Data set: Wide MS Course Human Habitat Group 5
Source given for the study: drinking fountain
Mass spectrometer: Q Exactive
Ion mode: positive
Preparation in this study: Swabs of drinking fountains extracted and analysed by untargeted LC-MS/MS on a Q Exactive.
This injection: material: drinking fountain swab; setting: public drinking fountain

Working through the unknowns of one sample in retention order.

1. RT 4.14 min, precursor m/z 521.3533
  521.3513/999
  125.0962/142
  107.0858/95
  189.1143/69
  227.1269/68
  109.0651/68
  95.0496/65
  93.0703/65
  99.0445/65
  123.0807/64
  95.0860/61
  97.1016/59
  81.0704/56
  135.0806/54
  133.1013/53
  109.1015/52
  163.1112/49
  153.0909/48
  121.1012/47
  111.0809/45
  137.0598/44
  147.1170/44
By mass alone: 147.1170 C11H15+, 133.1013 C10H13+, 111.0809 C7H11O+, 109.1015 C8H13+, 109.0651 C7H9O+, 107.0858 C8H11+, 99.0445 C5H7O2+, 97.1016 C7H13+, 95.0860 C7H11+, 95.0496 C6H7O+, 93.0703 C7H9+, 81.0704 C6H9+. No confident formula. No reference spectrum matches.

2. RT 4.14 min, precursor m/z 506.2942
  227.1275/999 = C12H19O4+
  125.0963/501
  189.1121/348 = C9H17O4+
  245.1379/341 = C12H21O5+
  471.2591/272 = C24H39O9+
  453.2469/271 = C24H37O8+
  107.0858/265 = C8H11+
  283.1534/256 = C15H23O5+
  163.1117/228 = C11H15O+
  191.1063/223 = C12H15O2+
  97.1016/204 = C7H13+
  109.1014/191 = C8H13+
  99.0445/189 = C5H7O2+
  181.1222/189 = C11H17O2+
  109.0650/160 = C7H9O+
  93.0704/152 = C7H9+
  123.0806/150
  121.1013/147
  81.0705/145 = C6H9+
  83.0861/143 = C6H11+
  95.0860/143 = C7H11+
  111.0807/137 = C7H11O+
Likely formula C24H40O10 ([M+NH4]+, ion C24H44NO10+). Confidence 0.85.

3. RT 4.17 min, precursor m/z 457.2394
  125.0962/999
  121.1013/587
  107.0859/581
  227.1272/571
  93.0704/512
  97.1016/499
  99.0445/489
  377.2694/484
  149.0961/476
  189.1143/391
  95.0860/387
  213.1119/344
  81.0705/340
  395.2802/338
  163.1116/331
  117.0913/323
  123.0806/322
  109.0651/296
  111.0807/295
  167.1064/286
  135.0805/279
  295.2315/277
By mass alone: 117.0913 C6H13O2+, 111.0807 C7H11O+, 109.0651 C7H9O+, 107.0859 C8H11+, 99.0445 C5H7O2+, 97.1016 C7H13+, 95.0860 C7H11+, 93.0704 C7H9+, 81.0705 C6H9+. Ranked ion formulas (unconfirmed): C18H37N2O11+ (90% of fragment height). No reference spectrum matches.

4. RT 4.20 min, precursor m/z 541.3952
  117.0913/999 = C6H13O2+
  125.0963/466
  387.2374/392
  97.0653/351 = C6H9O+
  175.1330/318 = C9H19O3+
  107.0859/259 = C8H11+
  97.1017/243 = C7H13+
  189.1123/202 = C9H17O4+
  139.0753/186 = C8H11O2+
  143.1067/183 = C8H15O2+
  99.0445/153 = C5H7O2+
  95.0860/145 = C7H11+
  109.0650/143 = C7H9O+
  93.0704/141 = C7H9+
  111.0808/140 = C7H11O+
  171.0804/140 = C12H11O+
  127.1119/139 = C8H15O+
  153.0910/138 = C9H13O2+
  81.0705/130 = C6H9+
  149.0961/129
  115.0756/124 = C6H11O2+
  89.0602/123 = C4H9O2+
Tentatively PPG (9), CC(O)COC(C)COC(C)COC(C)COC(C)COC(C)COC(C)COC(C)COC(C)CO (C27H56O10, [M+H]+). Likely class: Organooxygen compounds. This scan alone may not settle the call. Confidence 0.58.
Chance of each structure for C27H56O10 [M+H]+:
- PPG (9), CC(O)COC(C)COC(C)COC(C)COC(C)COC(C)COC(C)COC(C)COC(C)CO, p=0.58
- something else, p=0.42

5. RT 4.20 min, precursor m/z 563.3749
  563.3750/999 = C27H56NaO10+ (precursor)
  125.0961/13
  199.0962/9 = C10H15O4+
  213.1150/9
  107.0857/9 = C8H11+
  227.1270/8 = C12H19O4+
  95.0859/8 = C7H11+
  109.0650/7 = C7H9O+
  81.0704/7 = C6H9+
  97.1017/7 = C7H13+
  99.0445/7 = C5H7O2+
  123.0806/6
  83.0859/6 = C6H11+
  93.0703/5 = C7H9+
  189.1143/5
Tentatively PPG (9), CC(O)COC(C)COC(C)COC(C)COC(C)COC(C)COC(C)COC(C)COC(C)CO (C27H56O10, [M+Na]+). This ion alone may not settle the call. Confidence 0.55.

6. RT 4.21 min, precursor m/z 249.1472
  249.1500/999 = C15H21O3+ (precursor)
  233.1532/213
  93.0703/210 = C7H9+
  121.0649/193 = C8H9O+
  153.0910/192 = C9H13O2+
  109.0651/178 = C7H9O+
  135.0804/169
  107.0858/155 = C8H11+
  133.1012/155 = C10H13+
  99.0444/135 = C5H7O2+
  95.0860/135 = C7H11+
  145.1011/120 = C11H13+
  131.0855/120 = C10H11+
  125.0967/115
  105.0702/114 = C8H9+
  123.0806/114
  81.0705/112 = C6H9+
  99.0808/112 = C6H11O+
  85.0653/110 = C5H9O+
  159.0802/110 = C11H11O+
  121.1012/106
  109.1015/102 = C8H13+
Ion formula probably C15H21O3+. This scan alone may not settle the call. Confidence 0.89.

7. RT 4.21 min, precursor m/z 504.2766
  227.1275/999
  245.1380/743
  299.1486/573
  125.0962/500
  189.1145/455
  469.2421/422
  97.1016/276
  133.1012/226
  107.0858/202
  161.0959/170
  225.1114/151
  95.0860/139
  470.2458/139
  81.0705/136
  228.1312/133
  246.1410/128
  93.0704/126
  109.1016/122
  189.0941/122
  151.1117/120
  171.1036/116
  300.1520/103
By mass alone: 151.1117 C10H15O+, 133.1012 C10H13+, 109.1016 C8H13+, 107.0858 C8H11+, 97.1016 C7H13+, 95.0860 C7H11+, 93.0704 C7H9+, 81.0705 C6H9+. No confident formula. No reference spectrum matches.

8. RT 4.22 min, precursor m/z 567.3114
  251.1251/999 = C12H20NaO4+
  125.0962/210
  184.0732/194 = C9H12O4+•
  99.0444/182 = C5H7O2+
  177.0546/179 = C10H9O3+
  293.1360/165 = C14H22NaO5+
  123.0805/164
  123.0420/162 = C5H8NaO2+
  95.0860/160 = C7H11+
  107.0859/154 = C8H11+
  109.0651/151 = C7H9O+
  265.1454/147
  167.0691/141
  219.1019/133 = C13H15O3+
  252.1292/129
  81.0704/127 = C6H9+
  97.0652/123 = C6H9O+
  351.1774/123 = C17H28NaO6+
  95.0496/122 = C6H7O+
  149.0960/121
  93.0703/119 = C7H9+
  153.0909/118 = C9H13O2+
Ion formula probably C28H48NaO10+. The call may need more than this one scan. Confidence 0.55.

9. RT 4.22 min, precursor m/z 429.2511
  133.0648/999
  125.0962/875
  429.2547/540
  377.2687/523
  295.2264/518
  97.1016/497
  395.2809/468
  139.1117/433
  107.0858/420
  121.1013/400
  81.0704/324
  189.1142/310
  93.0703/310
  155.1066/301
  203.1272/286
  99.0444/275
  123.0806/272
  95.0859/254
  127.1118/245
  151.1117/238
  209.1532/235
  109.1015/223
By mass alone: 155.1066 C9H15O2+, 151.1117 C10H15O+, 139.1117 C9H15O+, 127.1118 C8H15O+, 109.1015 C8H13+, 107.0858 C8H11+, 99.0444 C5H7O2+, 97.1016 C7H13+, 95.0859 C7H11+, 93.0703 C7H9+, 81.0704 C6H9+. No confident formula. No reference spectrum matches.

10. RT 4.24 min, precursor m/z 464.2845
  245.1380/999 = C12H21O5+
  125.0962/548
  249.1094/491
  259.1537/448 = C13H23O5+
  241.1429/446 = C13H21O4+
  429.2483/428 = C22H37O8+
  227.1272/414 = C12H19O4+
  189.1121/391 = C9H17O4+
  139.1117/307 = C9H15O+
  203.1276/304 = C10H19O4+
  107.0859/273 = C8H11+
  121.1013/264
  97.1016/257 = C7H13+
  93.0703/217 = C7H9+
  99.0445/211 = C5H7O2+
  411.2385/198 = C22H35O7+
  95.0860/190 = C7H11+
  81.0704/189 = C6H9+
  109.0652/174 = C7H9O+
  149.0961/172
  135.0821/154
  153.0907/149 = C9H13O2+
Ion formula probably C22H42NO9+.

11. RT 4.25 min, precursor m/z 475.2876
  475.2874/999 = C22H44NaO9+ (precursor)
  429.2819/124 = C21H42NaO7+
  125.0962/46
  99.0444/46 = C5H7O2+
  107.0859/46 = C8H11+
  95.0860/39 = C7H11+
  165.0910/38 = C10H13O2+
  430.2846/38
  371.2404/33 = C18H36NaO6+
  93.0703/31 = C7H9+
  109.0651/31 = C7H9O+
  123.0805/30
  81.0704/27 = C6H9+
  149.0959/27
  109.1015/27 = C8H13+
  163.1116/26 = C11H15O+
  121.1013/26
  213.1147/25
  133.1014/25 = C10H13+
  95.0496/24 = C6H7O+
  83.0497/24 = C5H7O+
  119.0858/23 = C9H11+
Ion formula probably C22H44NaO9+. This ion alone may not settle the call. Confidence 0.69.

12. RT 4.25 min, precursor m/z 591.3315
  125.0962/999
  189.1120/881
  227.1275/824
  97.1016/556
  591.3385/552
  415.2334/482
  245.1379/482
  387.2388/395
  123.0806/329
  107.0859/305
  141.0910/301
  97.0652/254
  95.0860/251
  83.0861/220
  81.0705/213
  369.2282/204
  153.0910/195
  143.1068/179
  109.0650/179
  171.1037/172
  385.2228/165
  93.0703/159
Ranked ion formulas (unconfirmed): C36H47O7+ (91% of fragment height). Assuming C36H47O7+: fragment formulas: 387.2388 C20H35O7+, 385.2228 C20H33O7+, 369.2282 C20H33O6+, 245.1379 C12H21O5+, 227.1275 C12H19O4+, 189.1120 C9H17O4+, 153.0910 C9H13O2+, 143.1068 C8H15O2+, 141.0910 C8H13O2+, 109.0650 C7H9O+, 107.0859 C8H11+, 97.1016 C7H13+, 97.0652 C6H9O+, 95.0860 C7H11+, 93.0703 C7H9+, 83.0861 C6H11+, 81.0705 C6H9+. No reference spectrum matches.

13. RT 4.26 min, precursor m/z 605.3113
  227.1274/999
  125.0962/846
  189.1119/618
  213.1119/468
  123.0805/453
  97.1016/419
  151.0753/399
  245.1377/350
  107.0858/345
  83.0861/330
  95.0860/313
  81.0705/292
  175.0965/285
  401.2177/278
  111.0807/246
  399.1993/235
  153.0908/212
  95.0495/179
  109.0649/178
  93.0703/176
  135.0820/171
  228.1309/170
Ranked ion formulas (unconfirmed): C36H45O8+ (96% of fragment height). If right, neutral C36H44O8, [M+H]+. Assuming C36H45O8+: peaks explained: 401.2177 C20H33O8+, 245.1377 C12H21O5+, 227.1274 C12H19O4+, 213.1119 C11H17O4+, 189.1119 C9H17O4+, 175.0965 C8H15O4+, 153.0908 C9H13O2+, 151.0753 C9H11O2+, 111.0807 C7H11O+, 109.0649 C7H9O+, 107.0858 C8H11+, 97.1016 C7H13+, 95.0860 C7H11+, 95.0495 C6H7O+, 93.0703 C7H9+, 83.0861 C6H11+, 81.0705 C6H9+. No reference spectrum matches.

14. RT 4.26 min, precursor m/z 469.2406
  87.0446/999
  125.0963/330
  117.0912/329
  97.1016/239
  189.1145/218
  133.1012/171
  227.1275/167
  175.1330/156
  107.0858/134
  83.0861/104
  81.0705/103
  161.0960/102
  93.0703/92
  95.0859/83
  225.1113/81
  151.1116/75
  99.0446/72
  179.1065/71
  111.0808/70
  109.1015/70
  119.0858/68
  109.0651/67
By mass alone: 151.1116 C10H15O+, 133.1012 C10H13+, 119.0858 C9H11+, 117.0912 C6H13O2+, 111.0808 C7H11O+, 109.1015 C8H13+, 109.0651 C7H9O+, 107.0858 C8H11+, 99.0446 C5H7O2+, 97.1016 C7H13+, 95.0859 C7H11+, 93.0703 C7H9+, 87.0446 C4H7O2+, 83.0861 C6H11+, 81.0705 C6H9+. Ranked ion formulas (unconfirmed): C22H38NaO9+ (94% of fragment height); C24H37O9+ (94% of fragment height). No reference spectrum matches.

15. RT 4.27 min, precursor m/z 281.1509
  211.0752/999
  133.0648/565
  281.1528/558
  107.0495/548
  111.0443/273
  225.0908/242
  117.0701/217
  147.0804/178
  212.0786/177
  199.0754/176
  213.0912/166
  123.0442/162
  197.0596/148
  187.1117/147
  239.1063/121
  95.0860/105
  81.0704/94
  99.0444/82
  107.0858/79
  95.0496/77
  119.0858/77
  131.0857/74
By mass alone: 131.0857 C10H11+, 123.0442 C7H7O2+, 119.0858 C9H11+, 117.0701 C9H9+, 111.0443 C6H7O2+, 107.0858 C8H11+, 107.0495 C7H7O+, 99.0444 C5H7O2+, 95.0860 C7H11+, 95.0496 C6H7O+, 81.0704 C6H9+. No confident formula. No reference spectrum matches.
